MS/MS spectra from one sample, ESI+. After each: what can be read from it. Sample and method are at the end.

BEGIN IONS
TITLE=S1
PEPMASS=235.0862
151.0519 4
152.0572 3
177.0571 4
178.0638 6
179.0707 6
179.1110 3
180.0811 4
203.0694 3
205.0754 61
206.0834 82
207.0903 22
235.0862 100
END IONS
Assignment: Precursor loses CH2O to 205.0754. Ranked ion formulas (unconfirmed): C15H11N2O+ (46% of fragment height). If right, neutral C15H10N2O, [M+H]+. If C15H11N2O+: assigned ions: 205.0754 C14H9N2+, 180.0811 C13H10N+. Elutes at 1183 s.

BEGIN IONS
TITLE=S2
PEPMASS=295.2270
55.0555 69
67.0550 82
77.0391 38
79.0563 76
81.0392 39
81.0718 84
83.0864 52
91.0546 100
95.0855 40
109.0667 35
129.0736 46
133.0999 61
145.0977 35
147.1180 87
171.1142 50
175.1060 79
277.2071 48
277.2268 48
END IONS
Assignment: Ion formula C18H31O3+; adduct and structure open. This scan alone may not settle the call. Elutes at 1196 s.

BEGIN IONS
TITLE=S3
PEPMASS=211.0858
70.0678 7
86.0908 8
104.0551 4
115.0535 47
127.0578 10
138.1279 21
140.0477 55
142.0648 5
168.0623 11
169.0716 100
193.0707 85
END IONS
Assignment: Fragments with one fitting formula: 142.0648 C10H8N+. Elutes at 1209 s.

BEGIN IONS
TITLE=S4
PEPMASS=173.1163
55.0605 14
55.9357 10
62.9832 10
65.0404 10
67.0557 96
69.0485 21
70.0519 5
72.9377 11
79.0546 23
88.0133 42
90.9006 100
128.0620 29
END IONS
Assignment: Ion formula probably C9H17O3+. This ion alone may not settle the call. Much of the strong signal is not assigned to this ion. Elutes at 1218 s.

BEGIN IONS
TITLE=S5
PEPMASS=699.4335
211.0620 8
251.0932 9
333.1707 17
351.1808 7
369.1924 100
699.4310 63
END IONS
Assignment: Ranked ion formulas (unconfirmed): C37H63O12+ (100% of fragment height). Elutes at 1218 s.

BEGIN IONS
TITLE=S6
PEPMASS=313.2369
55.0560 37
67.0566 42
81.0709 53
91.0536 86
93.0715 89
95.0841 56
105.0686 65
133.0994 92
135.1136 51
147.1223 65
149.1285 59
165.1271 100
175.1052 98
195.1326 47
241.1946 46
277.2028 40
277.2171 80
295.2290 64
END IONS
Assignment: Ion formula C18H33O4+; adduct and structure open. This scan alone may not settle the call. Much of the strong signal is not assigned to this ion. Elutes at 1210 s.

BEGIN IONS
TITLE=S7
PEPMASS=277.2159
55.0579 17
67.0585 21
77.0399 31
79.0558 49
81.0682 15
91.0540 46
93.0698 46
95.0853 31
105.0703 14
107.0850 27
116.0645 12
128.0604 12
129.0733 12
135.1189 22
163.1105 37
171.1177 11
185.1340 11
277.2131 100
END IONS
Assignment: Fragments with one fitting formula: 105.0703 C8H9+, 95.0853 C7H11+, 93.0698 C7H9+, 91.0540 C7H7+. Elutes at 1212 s.

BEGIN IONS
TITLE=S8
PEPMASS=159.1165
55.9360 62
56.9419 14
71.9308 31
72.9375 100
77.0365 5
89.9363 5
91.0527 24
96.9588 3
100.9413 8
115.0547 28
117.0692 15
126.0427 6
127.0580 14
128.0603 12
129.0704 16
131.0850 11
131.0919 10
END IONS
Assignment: Ion formula C12H15+; adduct and structure open. This ion alone may not settle the call. Much of the strong signal is not assigned to this ion. Elutes at 1219 s.

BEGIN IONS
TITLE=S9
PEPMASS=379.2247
72.0796 53
157.1056 6
212.9360 26
220.0603 27 C11H10NO4+
220.1315 100
379.2251 53 precursor
END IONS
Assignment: Likely formula C20H30N2O5 ([M+H]+, ion C20H31N2O5+). This scan alone may not settle the call. (p = 0.77). Elutes at 1198 s.

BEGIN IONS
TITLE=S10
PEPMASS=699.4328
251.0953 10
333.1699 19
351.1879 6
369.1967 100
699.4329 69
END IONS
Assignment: Ranked ion formulas (unconfirmed): C34H69O10P2+ (100% of fragment height). Elutes at 1212 s.

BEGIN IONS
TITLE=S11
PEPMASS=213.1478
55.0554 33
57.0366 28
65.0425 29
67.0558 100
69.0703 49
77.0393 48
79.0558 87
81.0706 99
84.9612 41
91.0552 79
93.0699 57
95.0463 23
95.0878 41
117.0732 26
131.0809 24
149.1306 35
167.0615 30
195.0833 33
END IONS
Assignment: Ion formula C12H21O3+; adduct and structure open. This ion alone may not settle the call. Much of the strong signal is not assigned to this ion. Elutes at 1212 s.

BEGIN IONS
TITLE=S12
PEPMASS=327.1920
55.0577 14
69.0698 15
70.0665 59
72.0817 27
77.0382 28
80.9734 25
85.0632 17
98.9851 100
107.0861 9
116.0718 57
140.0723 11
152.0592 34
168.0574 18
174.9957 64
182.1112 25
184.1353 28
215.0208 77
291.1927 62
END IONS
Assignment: Ion formula C16H27N2O5+; adduct and structure open. This scan alone may not settle the call. Elutes at 1198 s.

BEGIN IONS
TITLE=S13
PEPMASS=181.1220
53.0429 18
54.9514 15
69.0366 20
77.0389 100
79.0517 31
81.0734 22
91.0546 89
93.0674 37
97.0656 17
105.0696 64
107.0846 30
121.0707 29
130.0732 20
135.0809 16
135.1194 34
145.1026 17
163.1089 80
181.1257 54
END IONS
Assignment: Precursor loses 2 H2O to 145.1026, C2H6O to 135.0809. Fragments with one fitting formula: 105.0696 C8H9+, 97.0656 C6H9O+, 91.0546 C7H7+, 77.0389 C6H5+. Elutes at 1186 s.

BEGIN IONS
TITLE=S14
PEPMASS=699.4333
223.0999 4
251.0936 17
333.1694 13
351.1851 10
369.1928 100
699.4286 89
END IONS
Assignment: Ranked ion formulas (unconfirmed): C36H64N2O9P+ (100% of fragment height). Elutes at 1213 s.

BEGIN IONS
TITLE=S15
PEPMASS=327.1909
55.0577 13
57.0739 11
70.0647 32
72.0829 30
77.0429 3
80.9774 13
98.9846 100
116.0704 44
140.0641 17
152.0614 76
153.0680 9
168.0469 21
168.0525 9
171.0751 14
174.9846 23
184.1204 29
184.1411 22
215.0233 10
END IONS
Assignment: Ion formula C16H27N2O5+; adduct and structure open. This scan alone may not settle the call. Elutes at 1200 s.

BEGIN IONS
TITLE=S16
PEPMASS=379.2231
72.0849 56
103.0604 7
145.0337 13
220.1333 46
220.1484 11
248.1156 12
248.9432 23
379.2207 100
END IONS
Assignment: Ion formula probably C21H27N6O+. Elutes at 1200 s.

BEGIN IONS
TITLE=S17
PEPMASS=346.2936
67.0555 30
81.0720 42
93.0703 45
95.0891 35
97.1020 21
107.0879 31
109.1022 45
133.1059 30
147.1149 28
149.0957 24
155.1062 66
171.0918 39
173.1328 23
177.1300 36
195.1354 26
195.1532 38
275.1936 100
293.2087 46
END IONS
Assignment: Fragments with one fitting formula: 109.1022 C8H13+, 97.1020 C7H13+, 93.0703 C7H9+. Elutes at 1174 s.

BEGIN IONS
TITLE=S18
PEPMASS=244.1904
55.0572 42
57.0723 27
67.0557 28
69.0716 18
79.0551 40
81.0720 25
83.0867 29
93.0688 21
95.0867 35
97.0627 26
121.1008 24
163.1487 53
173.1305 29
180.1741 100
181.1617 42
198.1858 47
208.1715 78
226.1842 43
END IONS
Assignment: Ion formula C13H26NO3+; adduct and structure open. Elutes at 1169 s.

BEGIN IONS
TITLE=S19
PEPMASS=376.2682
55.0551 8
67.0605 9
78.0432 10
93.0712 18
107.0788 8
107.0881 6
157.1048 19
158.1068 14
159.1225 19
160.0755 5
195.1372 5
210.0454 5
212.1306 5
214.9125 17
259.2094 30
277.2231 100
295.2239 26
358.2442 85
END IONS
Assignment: Ion formula probably C19H38NO6+. Elutes at 1197 s.

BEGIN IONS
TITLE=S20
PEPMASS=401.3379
55.0583 2
67.0557 3
72.0829 8
79.0575 2
109.1004 2 C8H13+
135.1231 1
231.2149 2
242.1768 4 C13H24NO3+
243.2071 3 C13H27N2O2+
259.2057 4
267.2307 7 C17H31O2+
348.2910 16 C22H38NO2+ (loss of 2 H2O + NH3)
365.3177 15 C22H41N2O2+ (loss of 2 H2O)
366.3023 37 C22H40NO3+ (loss of H2O + NH3)
383.3216 42
384.2761 3
384.3113 13 C22H42NO4+ (loss of NH3)
401.3361 100 precursor
END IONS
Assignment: Ion formula probably C22H45N2O4+. (p = 0.51). Elutes at 1198 s.

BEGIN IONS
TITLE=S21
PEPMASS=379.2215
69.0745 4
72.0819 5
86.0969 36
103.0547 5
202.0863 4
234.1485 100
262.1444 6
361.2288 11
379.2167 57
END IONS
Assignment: Fragments with one fitting formula: 103.0547 C8H7+, 86.0969 C5H12N+. Ranked ion formulas (unconfirmed): C20H31N2O5+ (83% of fragment height). Elutes at 1186 s.

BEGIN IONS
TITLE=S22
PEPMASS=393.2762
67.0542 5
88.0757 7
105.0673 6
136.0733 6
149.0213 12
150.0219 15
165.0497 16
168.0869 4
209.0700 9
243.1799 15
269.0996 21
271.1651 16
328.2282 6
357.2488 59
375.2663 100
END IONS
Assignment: Precursor loses H2O to 375.2663. Fragments with one fitting formula: 88.0757 C4H10NO+, 67.0542 C5H7+. Elutes at 1193 s.

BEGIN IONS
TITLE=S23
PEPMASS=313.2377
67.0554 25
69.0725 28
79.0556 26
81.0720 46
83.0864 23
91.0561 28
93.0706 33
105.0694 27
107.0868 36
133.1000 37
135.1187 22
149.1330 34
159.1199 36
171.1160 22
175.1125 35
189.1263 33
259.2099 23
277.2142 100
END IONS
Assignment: Ion formula probably C18H33O4+. This ion alone may not settle the call. Elutes at 1196 s.

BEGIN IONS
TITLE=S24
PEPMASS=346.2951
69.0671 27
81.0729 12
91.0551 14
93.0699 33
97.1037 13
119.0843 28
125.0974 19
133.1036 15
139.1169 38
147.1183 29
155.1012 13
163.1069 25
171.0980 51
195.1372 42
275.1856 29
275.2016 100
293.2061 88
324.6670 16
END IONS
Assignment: Ion formula probably C19H40NO4+. This spectrum alone may not be enough to confirm it. Much of the strong signal is not assigned to this ion. Elutes at 1177 s.

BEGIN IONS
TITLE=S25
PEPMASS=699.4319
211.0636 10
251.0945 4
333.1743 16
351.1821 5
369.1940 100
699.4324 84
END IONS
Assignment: Ranked ion formulas (unconfirmed): C38H59N4O8+ (96% of fragment height). Elutes at 1216 s.

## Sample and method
Source given for the study: vinegar
Mass spectrometer: Agilent 5977B,  TripleTOF5600
Material: commercial vinegar
Study: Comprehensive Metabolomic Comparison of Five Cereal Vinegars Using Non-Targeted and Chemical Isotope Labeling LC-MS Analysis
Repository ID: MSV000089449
